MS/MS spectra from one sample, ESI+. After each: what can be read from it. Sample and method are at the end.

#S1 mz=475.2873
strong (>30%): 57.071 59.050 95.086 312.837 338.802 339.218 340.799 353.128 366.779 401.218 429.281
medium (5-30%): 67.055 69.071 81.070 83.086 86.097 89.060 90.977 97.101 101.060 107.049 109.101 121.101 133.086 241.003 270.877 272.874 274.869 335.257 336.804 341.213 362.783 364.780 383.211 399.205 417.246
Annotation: Small ions: 133.086 C6H13O3+, 121.101 C9H13+, 109.101 C8H13+, 107.049 C7H7O+, 101.060 C5H9O2+, 97.101 C7H13+, 95.086 C7H11+, 89.060 C4H9O2+, 86.097 C5H12N+, 83.086 C6H11+, 81.070 C6H9+, 69.071 C5H9+, 59.050 C3H7O+. Often a marker: 133.086 (polyethylene glycol unit), 89.060 (polyethylene glycol unit), 86.097 (leucine or isoleucine immonium); isomers are possible. Retention 37.7 min.

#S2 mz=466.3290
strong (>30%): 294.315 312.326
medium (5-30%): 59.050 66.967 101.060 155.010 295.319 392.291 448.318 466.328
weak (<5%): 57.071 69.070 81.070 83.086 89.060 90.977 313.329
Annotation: Ion formula C23H49NO6P+; adduct and structure open. Retention 37.9 min.

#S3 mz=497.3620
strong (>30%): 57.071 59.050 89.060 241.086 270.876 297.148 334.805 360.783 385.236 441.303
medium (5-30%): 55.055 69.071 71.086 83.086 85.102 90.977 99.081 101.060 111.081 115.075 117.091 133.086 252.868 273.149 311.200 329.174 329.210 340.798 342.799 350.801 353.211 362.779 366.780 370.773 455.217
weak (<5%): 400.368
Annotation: Small ions: 133.086 C6H13O3+, 117.091 C6H13O2+, 111.081 C7H11O+, 101.060 C5H9O2+, 99.081 C6H11O+, 89.060 C4H9O2+, 85.102 C6H13+, 83.086 C6H11+, 71.086 C5H11+, 69.071 C5H9+. Often a marker: 133.086 (polyethylene glycol unit), 89.060 (polyethylene glycol unit); isomers are possible. Retention 37.9 min.

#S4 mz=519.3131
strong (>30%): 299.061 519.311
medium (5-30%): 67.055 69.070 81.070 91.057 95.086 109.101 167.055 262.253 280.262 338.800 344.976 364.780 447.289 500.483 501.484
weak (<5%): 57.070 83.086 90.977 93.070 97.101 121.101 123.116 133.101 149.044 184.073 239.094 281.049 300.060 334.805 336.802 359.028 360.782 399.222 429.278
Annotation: Reads as siloxane background ion. This scan alone may not settle the call. Retention 37.8 min.

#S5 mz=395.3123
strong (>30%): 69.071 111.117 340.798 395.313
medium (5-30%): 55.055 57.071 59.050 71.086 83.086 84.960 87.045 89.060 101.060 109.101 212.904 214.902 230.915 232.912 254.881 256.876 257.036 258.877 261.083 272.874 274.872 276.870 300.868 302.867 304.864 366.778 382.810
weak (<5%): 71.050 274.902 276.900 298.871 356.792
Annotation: Small ions: 111.117 C8H15+, 109.101 C8H13+, 101.060 C5H9O2+, 89.060 C4H9O2+, 87.045 C4H7O2+, 83.086 C6H11+, 71.086 C5H11+, 71.050 C4H7O+, 69.071 C5H9+, 57.071 C4H9+, 55.055 C4H7+. Retention 37.9 min.

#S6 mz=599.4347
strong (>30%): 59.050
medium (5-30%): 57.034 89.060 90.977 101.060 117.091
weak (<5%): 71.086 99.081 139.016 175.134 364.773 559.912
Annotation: Tentatively CC(O)COC(C)COC(C)COC(C)COC(C)COCC(C)OCC(C)OCC(C)OCC(C)OCC(C)O or a related isomer (C30H62O11, [M+H]+). Retention 37.7 min.
Chance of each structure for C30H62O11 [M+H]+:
- PPG (10), CC(O)COC(C)COC(C)COC(C)COC(C)COC(C)COC(C)COC(C)COC(C)COC(C)CO, p=0.30
- CC(O)COC(C)COC(C)COC(C)COC(C)COCC(C)OCC(C)OCC(C)OCC(C)OCC(C)O, p=0.13
- none of these, p=0.57
Peak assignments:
- 117.091: C6H13O2+
- 101.060: C5H9O2+
- 89.060: C4H9O2+
- 59.050: C3H7O+
- 57.034: C3H5O+

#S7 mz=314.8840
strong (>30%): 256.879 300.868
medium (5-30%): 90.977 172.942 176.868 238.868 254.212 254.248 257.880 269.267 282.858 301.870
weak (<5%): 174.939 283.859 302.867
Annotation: Reads as inorganic or metal-containing ion. Retention 37.8 min.

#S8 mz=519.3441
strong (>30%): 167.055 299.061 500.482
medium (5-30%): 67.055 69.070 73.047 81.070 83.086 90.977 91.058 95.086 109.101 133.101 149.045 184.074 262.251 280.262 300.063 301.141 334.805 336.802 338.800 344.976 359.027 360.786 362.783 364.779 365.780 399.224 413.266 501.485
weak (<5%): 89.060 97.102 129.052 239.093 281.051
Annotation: Reads as siloxane background ion. This scan alone may not settle the call. Retention 37.8 min.

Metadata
Organism or sample type: Bathymodiolus gladius
Mass spectrometer: Q Exactive
Preparation in this study: Gill tissue extracted for lipids and secondary metabolites; LC-MS/MS on a Q Exactive.
Study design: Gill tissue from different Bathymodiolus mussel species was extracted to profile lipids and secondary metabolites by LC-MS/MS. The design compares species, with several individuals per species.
Material: gill tissue
Dataset: Bathymodiolus comp
